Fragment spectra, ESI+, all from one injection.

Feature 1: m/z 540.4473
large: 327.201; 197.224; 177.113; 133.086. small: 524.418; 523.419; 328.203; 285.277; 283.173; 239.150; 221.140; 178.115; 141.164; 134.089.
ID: Ion C28H62NO8+, likely [M+NH4]+ of C28H58O8; structure open. A better scan would help confirm this. Confidence 0.85. It comes off at 9.6 min.
Chance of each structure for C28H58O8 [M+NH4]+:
CCCCCCCCCCCCCCOCCOCCOCCOCCOCCOCCOCCO 36%
other 64%
Peak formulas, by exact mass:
524.418 = C27H58NO8+
523.419 = C28H59O8+
327.201 = C14H31O8+
285.277 = C18H37O2+
283.173 = C12H27O7+
239.150 = C10H23O6+
197.224 = C14H29+
141.164 = C10H21+

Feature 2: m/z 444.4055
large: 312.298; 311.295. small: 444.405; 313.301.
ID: Best ion formula, uncertain: C26H54NO4+. Confidence 0.68. It comes off at 9.4 min.
Chance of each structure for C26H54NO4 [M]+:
CCCCCCCCCCCCCCCCCC(=O)OCC[N+](C)(C)CCOCCO (in silico) 11%
other 89%
Peak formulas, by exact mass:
444.405 = C26H54NO4+ precursor
311.295 = C20H39O2+

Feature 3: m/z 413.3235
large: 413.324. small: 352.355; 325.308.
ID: Ion C22H46NaO5+, likely [M+Na]+ of C22H46O5; structure open. Likely class: Organooxygen compounds. Another ion of the same compound would help confirm this. Confidence 0.86. It comes off at 9.6 min.
Peak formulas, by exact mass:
413.324 = C22H46NaO5+ precursor
325.308 = C21H41O2+

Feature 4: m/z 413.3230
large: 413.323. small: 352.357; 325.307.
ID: Ion C22H46NaO5+, likely [M+Na]+ of C22H46O5; structure open. Likely class: Organooxygen compounds. Another ion of the same compound would help confirm this. Confidence 0.84. It comes off at 9.6 min.
Peak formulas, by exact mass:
413.323 = C22H46NaO5+ precursor
325.307 = C21H41O2+

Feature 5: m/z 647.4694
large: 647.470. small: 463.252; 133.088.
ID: Best ion formula, uncertain: C33H68NaO10+. A better scan would help confirm this. It comes off at 9.9 min.

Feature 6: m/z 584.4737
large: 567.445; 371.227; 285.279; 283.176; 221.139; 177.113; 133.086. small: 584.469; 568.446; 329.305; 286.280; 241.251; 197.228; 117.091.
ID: Tentatively CCCCCCCCCCCCCCOCCOCCOCCOCCOCCOCCOCCOCCO or a related isomer (C30H62O9, [M+NH4]+). Likely class: Organooxygen compounds. Confidence 0.52. It comes off at 9.5 min.
Chance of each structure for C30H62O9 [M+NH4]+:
CCCCCCCCCCCCCCOCCOCCOCCOCCOCCOCCOCCOCCO 52%
other 48%
Peak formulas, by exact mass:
584.469 = C30H66NO9+ precursor
567.445 = C30H63O9+
371.227 = C16H35O9+
285.279 = C18H37O2+
283.176 = C12H27O7+
241.251 = C16H33O+
221.139 = C10H21O5+
197.228 = C14H29+
117.091 = C6H13O2+

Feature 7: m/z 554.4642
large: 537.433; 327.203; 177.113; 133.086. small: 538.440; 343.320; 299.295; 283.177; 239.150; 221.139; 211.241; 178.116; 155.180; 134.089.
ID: Tentatively CCCCCCCCCCCCCCCOCCOCCOCCOCCOCCOCCOCCO or a related isomer (C29H60O8, [M+NH4]+). Likely class: Organooxygen compounds. Confidence 0.55. It comes off at 10.1 min.
Chance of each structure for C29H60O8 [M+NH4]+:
CCCCCCCCCCCCCCCOCCOCCOCCOCCOCCOCCOCCO 55%
other 45%
Peak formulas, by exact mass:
537.433 = C29H61O8+
327.203 = C14H31O8+
299.295 = C19H39O2+
283.177 = C12H27O7+
239.150 = C10H23O6+
211.241 = C15H31+
155.180 = C11H23+

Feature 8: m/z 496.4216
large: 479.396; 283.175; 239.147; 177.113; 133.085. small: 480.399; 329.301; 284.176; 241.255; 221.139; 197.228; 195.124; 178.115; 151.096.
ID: Ion C26H58NO7+, likely [M+NH4]+ of C26H54O7; structure open. A better scan would help confirm this. Confidence 0.86. It comes off at 9.6 min.
Chance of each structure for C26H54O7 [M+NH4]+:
3,6,9,12,15,18-Hexaoxadotriacontan-1-ol, CCCCCCCCCCCCCCOCCOCCOCCOCCOCCOCCO 42%
other 58%
Peak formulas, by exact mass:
479.396 = C26H55O7+
283.175 = C12H27O7+
241.255 = C16H33O+
239.147 = C10H23O6+
197.228 = C14H29+
195.124 = C8H19O5+
151.096 = C6H15O4+

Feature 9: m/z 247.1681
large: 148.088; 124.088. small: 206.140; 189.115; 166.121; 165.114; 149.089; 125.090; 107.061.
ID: Best ion formula, uncertain: C12H19N6+. Confidence 0.74. It comes off at 14.2 min.
Peak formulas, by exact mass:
189.115 = C10H13N4+
165.114 = C8H13N4+
148.088 = C8H10N3+
124.088 = C6H10N3+
107.061 = C6H7N2+

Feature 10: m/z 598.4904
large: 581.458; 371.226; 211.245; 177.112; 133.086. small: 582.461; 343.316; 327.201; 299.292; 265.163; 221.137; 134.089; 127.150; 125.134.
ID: Tentatively CCCCCCCCCCCCCCCOCCOCCOCCOCCOCCOCCOCCOCCO or a related isomer (C31H64O9, [M+NH4]+). Likely class: Organooxygen compounds. Confidence 0.51. It comes off at 10.0 min.
Chance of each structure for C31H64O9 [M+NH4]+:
CCCCCCCCCCCCCCCOCCOCCOCCOCCOCCOCCOCCOCCO 41%
other 59%
Peak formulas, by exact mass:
581.458 = C31H65O9+
371.226 = C16H35O9+
327.201 = C14H31O8+
299.292 = C19H39O2+
265.163 = C12H25O6+
127.150 = C9H19+
125.134 = C9H17+

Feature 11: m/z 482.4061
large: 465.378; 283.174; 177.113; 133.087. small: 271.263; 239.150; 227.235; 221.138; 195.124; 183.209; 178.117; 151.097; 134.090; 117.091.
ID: Ion C25H56NO7+, likely [M+NH4]+ of C25H52O7; structure open. Likely class: Organooxygen compounds. Confidence 0.87. It comes off at 9.1 min.
Chance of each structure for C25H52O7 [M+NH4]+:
CCCCCCCCCCCCCOCCOCCOCCOCCOCCOCCO 24%
CCCCCCCCCCCC(C)OCCOCCOCCOCCOCCOCCO (in silico) 8%
other 68%
Peak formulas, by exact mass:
465.378 = C25H53O7+
283.174 = C12H27O7+
239.150 = C10H23O6+
227.235 = C15H31O+
195.124 = C8H19O5+
183.209 = C13H27+
151.097 = C6H15O4+
117.091 = C6H13O2+

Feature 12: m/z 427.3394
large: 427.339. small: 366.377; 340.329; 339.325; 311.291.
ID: Tentatively 2-[2-[2-(2-pentadecoxyethoxy)ethoxy]ethoxy]ethanol, CCCCCCCCCCCCCCCOCCOCCOCCOCCO or a related isomer (C23H48O5, [M+Na]+). Another ion of the same compound would help confirm this. Confidence 0.59. It comes off at 9.9 min.
Peak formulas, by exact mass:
427.339 = C23H48NaO5+ precursor
339.325 = C22H43O2+
311.291 = C20H39O2+

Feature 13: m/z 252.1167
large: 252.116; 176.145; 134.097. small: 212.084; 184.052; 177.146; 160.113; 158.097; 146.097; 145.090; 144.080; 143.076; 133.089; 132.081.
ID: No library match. Tentative formulas, best first: C12H18N3OS+ (88% of fragment height). It comes off at 14.2 min.

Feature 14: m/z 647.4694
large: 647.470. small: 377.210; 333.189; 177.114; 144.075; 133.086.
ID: Ion C33H68NaO10+, likely [M+Na]+ of C33H68O10; structure open. A better scan would help confirm this. Confidence 0.71. It comes off at 9.9 min.
Chance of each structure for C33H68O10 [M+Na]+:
CCCCCCCCCCCCCCCOCCOCCOCCOCCOCCOCCOCCOCCOCCO 15%
CCCCCCCCCCCCOCC(C)OCC(C)OCC(C)OCCOCCOCCOCCOCCOCCO 6%
CCCCCCCCCCCCCOCCOCCOCCOCCOCCOCCOCCOCCOCCOCC 5%
other 74%
Peak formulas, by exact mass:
647.470 = C33H68NaO10+ precursor
377.210 = C16H34NaO8+

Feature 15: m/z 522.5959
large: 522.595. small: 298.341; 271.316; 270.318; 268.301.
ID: Best ion formula, uncertain: C36H76N+. It comes off at 12.6 min.

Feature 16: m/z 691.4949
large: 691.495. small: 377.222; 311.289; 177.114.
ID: Best ion formula, uncertain: C35H72NaO11+. A better scan would help confirm this. It comes off at 9.9 min.

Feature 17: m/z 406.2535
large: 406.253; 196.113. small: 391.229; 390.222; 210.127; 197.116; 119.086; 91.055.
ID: [M+H]+ of C30H31N, probably diAMS, CC(C)(c1ccccc1)c1ccc(Nc2ccc(C(C)(C)c3ccccc3)cc2)cc1. Likely class: Benzene and substituted derivatives. Confidence 0.84. It comes off at 10.4 min.
Chance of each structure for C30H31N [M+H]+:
diAMS, CC(C)(c1ccccc1)c1ccc(Nc2ccc(C(C)(C)c3ccccc3)cc2)cc1 84%
other 16%
Peak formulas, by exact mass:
406.253 = C30H32N+ precursor
390.222 = C29H28N+
210.127 = C15H16N+ from *Nc1ccc(C(C)(C)c2ccccc2)cc1
196.113 = C14H14N+
119.086 = C9H11+ from *C(C)(C)c1ccccc1
91.055 = C7H7+

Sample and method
Species named by the depositors: Homo sapiens
MS platform: maXis
Preparation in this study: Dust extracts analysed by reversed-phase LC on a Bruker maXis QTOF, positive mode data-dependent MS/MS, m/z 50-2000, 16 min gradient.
Health: no asthma
Material: child mattress dust
Title: Mattress Dust
